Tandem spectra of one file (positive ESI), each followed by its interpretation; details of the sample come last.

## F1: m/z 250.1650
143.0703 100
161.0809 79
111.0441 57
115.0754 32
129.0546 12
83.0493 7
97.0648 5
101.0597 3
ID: C11H24NO5+; most likely C11H20O5 as [M+NH4]+. No structure assigned. Estimated probability 0.99. Eluted at 5.8 min.
Ranked candidates for C11H20O5 [M+NH4]+: 7-(4-hydroxybutoxy)-7-oxoheptanoic acid, O=C(O)CCCCCC(=O)OCCCCO (0.11); 6-O-(4-hydroxybutyl) 1-O-methyl hexanedioate, COC(=O)CCCCC(=O)OCCCCO (0.08); something else (0.81)

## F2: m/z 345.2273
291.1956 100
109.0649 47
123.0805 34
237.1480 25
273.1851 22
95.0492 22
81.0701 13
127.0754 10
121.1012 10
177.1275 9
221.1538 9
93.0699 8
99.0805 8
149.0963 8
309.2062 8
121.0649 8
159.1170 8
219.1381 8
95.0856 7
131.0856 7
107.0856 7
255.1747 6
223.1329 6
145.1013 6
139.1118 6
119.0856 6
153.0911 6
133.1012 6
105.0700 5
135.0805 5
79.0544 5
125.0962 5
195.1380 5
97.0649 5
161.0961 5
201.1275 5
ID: Mass differences fit 3 H2O to 291.1956. Tentatively delta14-9-PhytoF, CCC(O)C=CC(O)C1CC(O)C(CCCCCCCC(=O)O)O1 or a related isomer (C18H32O6, [M+H]+). Estimated probability 0.50. Eluted at 6.2 min.
Ranked candidates for C18H32O6 [M+H]+: delta14-9-PhytoF, CCC(O)C=CC(O)C1CC(O)C(CCCCCCCC(=O)O)O1 (0.08); FA 18:2+4O, CCC(O)C1CC(O)C(C=CC(O)CCCCCCCC(=O)O)O1 (0.05); delta14-10-PhytoF, CCC(O)C=CC1OC(C(O)CCCCCCCC(=O)O)CC1O (0.04); something else (0.83)

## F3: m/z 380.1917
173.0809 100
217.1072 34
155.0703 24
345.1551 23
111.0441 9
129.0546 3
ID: Mass differences fit H2O + NH3 to 345.1551. Likely O=C(O)CCCCC(=O)OCCOCCOC(=O)CCCCC(=O)O (C16H26O9, [M+NH4]+). Likely class: Carboxylic acids and derivatives. Estimated probability 0.79. Eluted at 5.8 min.
Ranked candidates for C16H26O9 [M+NH4]+: O=C(O)CCCCC(=O)OCCOCCOC(=O)CCCCC(=O)O (0.79); something else (0.21)

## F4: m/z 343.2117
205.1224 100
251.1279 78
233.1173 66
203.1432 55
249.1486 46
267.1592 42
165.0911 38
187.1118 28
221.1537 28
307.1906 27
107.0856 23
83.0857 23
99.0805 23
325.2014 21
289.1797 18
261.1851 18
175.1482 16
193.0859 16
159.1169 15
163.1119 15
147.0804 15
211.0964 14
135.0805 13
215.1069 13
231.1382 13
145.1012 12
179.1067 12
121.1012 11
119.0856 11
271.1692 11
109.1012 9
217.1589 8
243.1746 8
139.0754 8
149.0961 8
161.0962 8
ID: Mass differences fit H2O to 325.2014, 2 H2O to 307.1906, 3 H2O to 289.1797. Tentative composition C18H31O6+. Estimated probability 0.81. Eluted at 5.8 min.

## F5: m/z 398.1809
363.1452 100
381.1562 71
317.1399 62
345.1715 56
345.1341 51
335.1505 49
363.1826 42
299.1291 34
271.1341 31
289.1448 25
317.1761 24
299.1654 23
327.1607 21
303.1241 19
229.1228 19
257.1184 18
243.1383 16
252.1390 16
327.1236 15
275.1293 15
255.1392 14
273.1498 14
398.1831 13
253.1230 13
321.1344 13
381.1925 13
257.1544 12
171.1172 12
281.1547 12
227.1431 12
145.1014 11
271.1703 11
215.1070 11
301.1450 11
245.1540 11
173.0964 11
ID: C19H28NO8+; most likely C19H24O8 as [M+NH4]+. No structure assigned. Eluted at 5.4 min.

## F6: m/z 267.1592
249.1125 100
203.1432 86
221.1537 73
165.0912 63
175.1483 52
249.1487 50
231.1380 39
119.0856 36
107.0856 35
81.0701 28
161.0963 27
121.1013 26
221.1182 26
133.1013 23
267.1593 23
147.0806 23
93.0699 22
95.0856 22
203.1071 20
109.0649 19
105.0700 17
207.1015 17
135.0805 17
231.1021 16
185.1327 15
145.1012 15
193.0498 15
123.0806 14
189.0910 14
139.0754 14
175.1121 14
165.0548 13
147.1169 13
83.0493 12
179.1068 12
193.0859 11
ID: Mass differences fit H2O to 249.1487, 2 H2O to 231.1380, CH2O2 to 221.1537, CH2O2 + H2O to 203.1432. Ion formula C15H23O4+; adduct and structure open. Estimated probability 1.00. Eluted at 6.0 min.

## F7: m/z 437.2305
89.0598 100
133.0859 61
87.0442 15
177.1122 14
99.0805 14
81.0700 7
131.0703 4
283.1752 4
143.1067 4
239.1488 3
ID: Low-mass fragments fit 133.0859 C6H13O3+, 89.0598 C4H9O2+, 87.0442 C4H7O2+. Possible markers: 133.0859 (polyethylene glycol unit), 89.0598 (polyethylene glycol unit). Ranked ion formulas (unconfirmed): C20H38O8P+ (95% of fragment height). If right, neutral C20H37O8P, [M+H]+. Eluted at 6.0 min.

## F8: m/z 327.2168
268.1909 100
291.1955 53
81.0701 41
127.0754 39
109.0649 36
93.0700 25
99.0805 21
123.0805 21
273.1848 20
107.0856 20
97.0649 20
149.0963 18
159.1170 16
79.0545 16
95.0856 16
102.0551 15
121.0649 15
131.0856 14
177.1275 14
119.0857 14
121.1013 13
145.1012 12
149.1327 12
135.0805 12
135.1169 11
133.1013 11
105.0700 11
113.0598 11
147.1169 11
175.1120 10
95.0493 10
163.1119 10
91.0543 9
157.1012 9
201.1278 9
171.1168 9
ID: Mass differences fit 2 H2O to 291.1955, 3 H2O to 273.1848. Tentative composition C18H31O5+. Estimated probability 0.56. Eluted at 5.9 min.

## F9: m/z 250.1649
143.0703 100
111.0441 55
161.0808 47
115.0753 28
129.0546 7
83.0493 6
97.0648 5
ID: C11H24NO5+; most likely C11H20O5 as [M+NH4]+. No structure assigned. Estimated probability 0.99. Eluted at 5.7 min.
Ranked candidates for C11H20O5 [M+NH4]+: 7-(4-hydroxybutoxy)-7-oxoheptanoic acid, O=C(O)CCCCCC(=O)OCCCCO (0.11); 6-O-(4-hydroxybutyl) 1-O-methyl hexanedioate, COC(=O)CCCCC(=O)OCCCCO (0.08); something else (0.81)

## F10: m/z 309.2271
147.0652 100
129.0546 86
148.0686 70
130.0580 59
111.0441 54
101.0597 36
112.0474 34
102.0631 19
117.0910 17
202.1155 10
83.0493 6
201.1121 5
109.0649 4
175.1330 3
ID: Tentative composition C15H33O6+. Estimated probability 0.64. Eluted at 5.6 min.

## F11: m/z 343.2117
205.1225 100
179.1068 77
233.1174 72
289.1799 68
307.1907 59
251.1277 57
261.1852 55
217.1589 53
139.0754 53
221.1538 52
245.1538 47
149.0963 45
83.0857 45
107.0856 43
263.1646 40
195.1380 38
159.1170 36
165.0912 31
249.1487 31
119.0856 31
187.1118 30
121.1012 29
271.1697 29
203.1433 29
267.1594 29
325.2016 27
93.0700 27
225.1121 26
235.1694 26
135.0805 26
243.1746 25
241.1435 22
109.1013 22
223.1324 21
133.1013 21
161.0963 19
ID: Mass differences fit H2O to 325.2016, 2 H2O to 307.1907, 3 H2O to 289.1799. C18H31O6+; most likely C18H30O6 as [M+H]+. No structure assigned. Estimated probability 0.91. Eluted at 5.7 min.

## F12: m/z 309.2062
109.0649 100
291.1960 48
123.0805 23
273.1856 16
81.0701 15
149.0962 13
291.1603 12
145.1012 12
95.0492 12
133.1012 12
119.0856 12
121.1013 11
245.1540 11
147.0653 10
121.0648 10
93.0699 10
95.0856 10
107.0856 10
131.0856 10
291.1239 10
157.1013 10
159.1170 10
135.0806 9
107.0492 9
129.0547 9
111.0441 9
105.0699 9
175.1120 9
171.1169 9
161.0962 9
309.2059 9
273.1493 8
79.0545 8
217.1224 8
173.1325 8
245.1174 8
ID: Mass differences fit H2O to 291.1960, 2 H2O to 273.1856. Tentatively 16-B1-PhytoP (LMFA02030004), CCC(O)C=CC1=C(CCCCCCCC(=O)O)C(=O)CC1 or a related isomer (C18H28O4, [M+H]+). Estimated probability 0.52. Eluted at 6.2 min.

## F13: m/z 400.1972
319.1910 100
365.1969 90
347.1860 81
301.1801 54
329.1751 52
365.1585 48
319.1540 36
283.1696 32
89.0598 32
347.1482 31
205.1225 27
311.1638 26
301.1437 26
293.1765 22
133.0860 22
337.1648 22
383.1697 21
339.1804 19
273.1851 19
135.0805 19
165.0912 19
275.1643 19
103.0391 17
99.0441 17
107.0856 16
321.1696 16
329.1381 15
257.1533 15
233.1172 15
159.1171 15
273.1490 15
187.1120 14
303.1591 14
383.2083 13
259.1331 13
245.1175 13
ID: Mass differences fit NH3 to 383.1697. C19H30NO8+; most likely C19H26O8 as [M+NH4]+. No structure assigned. Estimated probability 0.95. Eluted at 6.1 min.

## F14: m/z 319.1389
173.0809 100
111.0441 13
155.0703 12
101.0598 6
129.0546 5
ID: Mass differences fit C6H10O4 to 173.0809. Tentatively 6-[2-(5-carboxypentanoyloxy)ethoxy]-6-oxohexanoic acid, O=C(O)CCCCC(=O)OCCOC(=O)CCCCC(=O)O or a related isomer (C14H22O8, [M+H]+). Estimated probability 0.51. Eluted at 5.6 min.
Ranked candidates for C14H22O8 [M+H]+: 6-[2-(5-carboxypentanoyloxy)ethoxy]-6-oxohexanoic acid, O=C(O)CCCCC(=O)OCCOC(=O)CCCCC(=O)O (0.37); something else (0.63)

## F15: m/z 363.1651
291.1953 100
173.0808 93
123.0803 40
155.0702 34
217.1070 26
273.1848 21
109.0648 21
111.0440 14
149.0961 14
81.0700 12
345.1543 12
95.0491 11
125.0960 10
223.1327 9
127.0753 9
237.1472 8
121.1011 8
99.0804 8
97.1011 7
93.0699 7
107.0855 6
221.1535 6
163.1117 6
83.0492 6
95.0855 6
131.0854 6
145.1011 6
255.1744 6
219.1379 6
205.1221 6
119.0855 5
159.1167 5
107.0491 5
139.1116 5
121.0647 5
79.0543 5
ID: Mass differences fit H2O to 345.1543, C6H10O4 to 217.1070. Ion formula C16H27O9+; adduct and structure open. Estimated probability 1.00. Eluted at 5.6 min.

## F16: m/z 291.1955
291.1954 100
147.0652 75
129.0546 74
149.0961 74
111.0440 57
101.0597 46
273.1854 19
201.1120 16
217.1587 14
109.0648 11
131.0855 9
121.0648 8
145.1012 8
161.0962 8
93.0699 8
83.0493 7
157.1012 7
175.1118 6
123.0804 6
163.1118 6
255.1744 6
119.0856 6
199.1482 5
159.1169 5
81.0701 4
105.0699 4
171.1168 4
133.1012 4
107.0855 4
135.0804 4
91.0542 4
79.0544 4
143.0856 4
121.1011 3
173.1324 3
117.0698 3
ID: Mass differences fit H2O to 273.1854. Ion formula C18H27O3+; adduct and structure open. Estimated probability 0.99. Eluted at 6.1 min.

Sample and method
Source given for the study: environmental samples
MS platform: Q Exactive
Study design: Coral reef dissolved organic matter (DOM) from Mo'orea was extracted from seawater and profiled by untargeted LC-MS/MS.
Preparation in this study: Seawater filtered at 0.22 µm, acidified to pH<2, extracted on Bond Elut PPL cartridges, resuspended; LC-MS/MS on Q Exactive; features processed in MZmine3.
Method: Q Exactive LC-MS/MS, PPL extract
Material: seawater DOM (PPL extract)
Setting: coral reef, Mo'orea
Dataset: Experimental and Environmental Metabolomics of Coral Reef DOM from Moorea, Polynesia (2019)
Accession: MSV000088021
